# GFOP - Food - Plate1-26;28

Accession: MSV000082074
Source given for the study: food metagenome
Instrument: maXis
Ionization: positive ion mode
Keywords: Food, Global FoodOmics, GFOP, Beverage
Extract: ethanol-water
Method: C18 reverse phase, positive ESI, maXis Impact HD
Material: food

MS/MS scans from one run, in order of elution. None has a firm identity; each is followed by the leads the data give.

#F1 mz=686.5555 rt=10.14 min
238.254:12[C16H32N+] 239.259:2 250.254:100[C17H32N+] 251.257:18 252.265:2 264.269:9[C18H34N+] 268.265:16[C17H34NO+] 269.268:3 476.485:3 488.486:5[C33H62NO+ (C6H14O7 lost)] 506.494:16[C33H64NO2+ (C6H12O6 lost)] 507.498:6 668.544:7 669.550:4
A weak lead: HexCer 33:1;O2, C39H75NO8, [M+H]+.

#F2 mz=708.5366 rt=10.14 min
203.055:4[C6H12NaO6+] 571.471:6[C35H64NaO4+ (C4H11NO4 lost)] 708.540:100[precursor]
A weak lead: HexCer 33:1;O2, C39H75NO8, [M+Na]+. This ion alone may not settle the call.

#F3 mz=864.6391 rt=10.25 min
238.253:3 256.265:11[C16H34NO+] 266.285:5[C18H36N+] 274.274:3 284.297:22[C18H38NO+] 285.299:5 302.307:10[C18H40NO2+] 504.515:4[C34H66NO+] 522.525:100[C34H68NO2+] 523.528:38 524.532:7 540.536:76[C34H70NO3+] 541.539:30 542.543:4
A weak lead: Hex2Cer 34:0;O2, C46H89NO13, [M+H]+.

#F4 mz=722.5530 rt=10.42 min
493.346:1 542.492:1[C34H65NNaO2+ (C6H12O6 lost)] 722.554:100[precursor]
A weak lead: HexCer 34:1;O2, C40H77NO8, [M+Na]+. This ion alone may not settle the call.

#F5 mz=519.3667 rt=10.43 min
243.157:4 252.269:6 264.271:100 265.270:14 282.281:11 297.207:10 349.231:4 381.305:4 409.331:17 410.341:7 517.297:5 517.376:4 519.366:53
Tentative composition C29H52NaO6+. This scan alone may not settle the call. Some main peaks are unassigned, so the spectrum may be mixed.

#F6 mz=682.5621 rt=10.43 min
236.236:7 239.239:3 252.268:13 264.270:100[C18H34N+] 265.274:24 266.276:3 282.281:17[C18H36NO+] 283.283:3 493.351:4 502.500:7[C34H64NO+ (C6H12O6 lost)] 504.512:7 519.369:12 520.511:4[C34H66NO2+ (C6H10O5 lost)] 682.562:11[precursor]
A weak lead: HexCer 34:1;O2, C40H77NO8, [M+H-H2O]+. This ion alone may not settle the call.

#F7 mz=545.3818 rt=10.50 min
243.160:11[C13H23O4+] 265.144:12[C15H21O4+] 407.317:11 408.321:4 429.296:5 435.349:15 436.345:6 457.330:5[C27H46NaO4+ (C4H8O2 lost)] 458.336:8 494.003:5 545.382:100[precursor]
Tentative composition C31H54NaO6+.

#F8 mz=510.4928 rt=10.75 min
224.239:11[C15H30N+] 236.239:100[C16H30N+] 237.241:26 252.270:3 254.248:15[C16H32NO+] 255.253:3 256.262:3 264.270:24[C18H34N+] 265.276:10 282.280:5[C18H36NO+] 283.285:2 462.467:2 492.480:5[C32H62NO2+ (H2O lost)]
A weak lead: Cer 32:1;O2, C32H63NO3, [M+H]+.

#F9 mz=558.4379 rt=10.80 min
109.103:10 127.114:27 155.142:10 211.207:11[C14H27O+] 243.161:46[C13H23O4+] 271.192:100[C15H27O4+] 272.195:19 299.222:23[C17H31O4+] 327.249:9 355.286:52[C21H39O4+] 383.319:25[C23H43O4+ (C8H17NO3 lost)] 384.319:11 411.349:84[C25H47O4+ (C6H13NO3 lost)] 412.351:33
Tentative composition C31H60NO7+.

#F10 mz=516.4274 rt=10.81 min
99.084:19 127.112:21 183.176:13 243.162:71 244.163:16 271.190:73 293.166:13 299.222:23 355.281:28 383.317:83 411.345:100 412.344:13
The ion is C29H58NO6+.

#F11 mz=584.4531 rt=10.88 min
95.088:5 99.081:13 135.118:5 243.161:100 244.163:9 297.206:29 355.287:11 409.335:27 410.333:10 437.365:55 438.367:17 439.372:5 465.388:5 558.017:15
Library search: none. No formula scored well. By mass alone: 135.118 C10H15+, 99.081 C6H11O+.

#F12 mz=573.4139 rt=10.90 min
95.086:4[C7H11+] 127.112:7[C8H15O+] 263.238:3[C18H31O+] 271.189:22[C13H28NaO4+] 272.195:4 293.173:6[C15H26NaO4+] 407.310:9 408.314:5 429.296:9 430.298:3 463.379:19 464.387:3 485.359:7 573.415:100[precursor]
Tentative composition C33H58NaO6+.

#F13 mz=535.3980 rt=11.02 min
95.087:6 257.178:7[C14H25O4+] 271.192:16[C15H27O4+] 272.195:4 282.279:12 285.206:13[C14H30NaO4+] 293.173:8[C15H26NaO4+] 299.222:5 355.285:6 369.299:6[C20H42NaO4+ (C10H14O2 lost)] 425.365:29 426.375:12 447.347:7 535.399:100[precursor]
Tentative composition C30H56NaO6+.

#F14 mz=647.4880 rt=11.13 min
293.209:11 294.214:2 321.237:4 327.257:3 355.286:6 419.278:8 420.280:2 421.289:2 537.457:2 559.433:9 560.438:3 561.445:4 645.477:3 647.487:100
Tentative composition C37H68NaO7+.

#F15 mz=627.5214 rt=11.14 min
109.103:12 211.208:14[C14H27O+] 327.253:37[C19H35O4+] 355.287:100[C21H39O4+] 356.290:22 381.302:29[C23H41O4+] 397.296:15[C23H41O5+] 409.334:12[C25H45O4+] 521.456:40 522.457:15 537.455:20[C33H61O5+ (C4H10O2 lost)] 624.031:39 625.040:10 625.440:15
Tentative composition C37H71O7+.

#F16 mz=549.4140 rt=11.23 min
99.081:3[C6H11O+] 155.145:5[C10H19O+] 271.192:13[C15H27O4+] 272.193:3 293.172:5 299.223:12 321.205:4[C17H30NaO4+] 355.287:6[C21H39O4+ (C10H19NaO2 lost)] 411.348:12 433.331:4[C25H46NaO4+ (C6H12O2 lost)] 439.381:13 440.383:4 461.362:4[C27H50NaO4+ (C4H8O2 lost)] 549.414:100[precursor]
Tentative composition C31H58NaO6+.

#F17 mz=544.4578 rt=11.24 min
155.146:18 211.205:15 271.191:58[C15H27O4+] 299.223:87[C17H31O4+] 300.230:13 327.254:20[C19H35O4+] 355.286:72[C21H39O4+ (C10H23NO2 lost)] 356.285:15 377.266:14 383.318:35[C23H43O4+ (C8H19NO2 lost)] 411.346:26 439.378:100 440.380:14 461.358:13
The ion is C31H62NO6+. This scan alone may not settle the call.

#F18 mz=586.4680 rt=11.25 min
127.114:9 155.146:28 271.192:74[C15H27O4+] 272.197:14 299.223:82[C17H31O4+] 300.226:22 327.252:17 355.287:44[C21H39O4+] 356.289:14 383.318:30[C23H43O4+] 384.319:11 439.379:100[C27H51O4+ (C6H13NO3 lost)] 440.384:21 558.016:8
Tentative composition C33H64NO7+.

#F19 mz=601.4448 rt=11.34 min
121.103:3[C9H13+] 155.145:4 297.209:3[C17H29O4+] 299.225:16[C17H31O4+] 300.223:3 321.205:7[C17H30NaO4+] 407.318:9 429.297:6 463.377:2[C27H52NaO4+ (C8H10O2 lost)] 491.410:17 492.418:5 513.392:8[C31H54NaO4+ (C4H8O2 lost)] 514.390:3 601.445:100[precursor]
Tentative composition C35H62NaO6+.

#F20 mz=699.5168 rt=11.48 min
95.087:2[C7H11+] 291.190:3 317.210:17[C18H30NaO3+] 318.208:2 319.230:3[C20H31O3+] 383.320:6[C23H43O4+] 443.278:9[C25H40NaO5+] 444.284:2 563.431:4 611.467:8 612.471:3 613.477:3 696.505:1 699.518:100[precursor]
Tentative composition C41H72NaO7+.

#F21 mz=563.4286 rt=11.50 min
155.144:3[C10H19O+] 282.280:3 285.204:4 299.222:9[C15H32NaO4+] 300.224:3 310.309:2 321.203:4 355.288:4[C21H39O4+] 369.302:5 391.280:2 453.395:15 454.395:4 475.377:4[C28H52NaO4+ (C4H8O2 lost)] 563.429:100[precursor]
Tentative composition C32H60NaO6+.

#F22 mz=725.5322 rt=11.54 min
317.212:20 319.228:5 409.330:5[C23H46NaO4+] 443.280:7 445.295:4[C25H42NaO5+] 563.432:11 587.467:4[C35H64NaO5+ (C8H10O2 lost)] 589.442:5 590.448:5 637.480:5 685.434:13 686.439:3 723.513:3 725.533:100[precursor]
Tentative composition C43H74NaO7+. This scan alone may not settle the call.

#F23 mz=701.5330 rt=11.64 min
293.210:11[C16H30NaO3+] 294.215:3 319.224:3[C18H32NaO3+] 397.293:1[C21H42NaO5+] 409.333:3 419.279:9[C23H40NaO5+] 420.281:2 431.314:1[C25H44NaO4+] 473.326:1[C27H46NaO5+] 585.449:1 613.483:7 614.485:3 699.518:5 701.533:100[precursor]
Tentative composition C41H74NaO7+.

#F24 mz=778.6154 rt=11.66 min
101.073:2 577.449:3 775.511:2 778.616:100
The ion is C44H85NNaO8+. This ion alone may not settle the call.

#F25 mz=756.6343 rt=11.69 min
101.072:4 224.238:9[C15H30N+] 236.239:100[C16H30N+] 237.243:17 250.254:5[C17H32N+] 254.249:12[C16H32NO+] 264.271:18[C18H34N+] 546.565:5[C37H72NO+] 576.573:17[C38H74NO2+ (C6H12O6 lost)] 577.574:11[C42H73+ (C2H13NO8 lost)] 738.616:10 739.641:6 753.570:15 754.562:8
Likely the lipid HexCer 38:1;O2 (C44H85NO8, [M+H]+).

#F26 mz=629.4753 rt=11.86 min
183.176:4[C12H23O+] 325.238:2 327.253:10 349.230:4 381.301:2 407.316:4 429.294:3 430.303:2 491.413:2[C31H55O4+ (C6H11NaO2 lost)] 519.440:10[C31H60NaO4+ (C6H6O2 lost)] 520.448:5 541.421:6 563.472:5[C35H63O5+ (C2H3NaO lost)] 629.475:100[precursor]
Tentative composition C37H66NaO6+.

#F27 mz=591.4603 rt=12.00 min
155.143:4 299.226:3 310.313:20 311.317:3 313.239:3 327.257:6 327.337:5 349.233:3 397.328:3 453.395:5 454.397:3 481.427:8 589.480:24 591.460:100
Tentative composition C34H64NaO6+. This scan alone may not settle the call.

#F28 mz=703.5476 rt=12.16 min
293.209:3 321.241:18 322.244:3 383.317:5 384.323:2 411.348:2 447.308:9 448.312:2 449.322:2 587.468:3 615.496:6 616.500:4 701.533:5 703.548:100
Tentative composition C41H76NaO7+.

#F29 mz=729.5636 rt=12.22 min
293.213:2[C18H29O3+] 319.225:9[C18H32NaO3+] 321.241:9[C18H34NaO3+] 409.333:3 411.344:2 447.310:5[C25H44NaO5+] 473.323:3 613.482:4[C37H66NaO5+ (C6H12O2 lost)] 614.484:2 641.512:4[C39H70NaO5+ (C4H8O2 lost)] 685.439:3 686.438:3 727.550:4 729.564:100[precursor]
Tentative composition C43H78NaO7+.
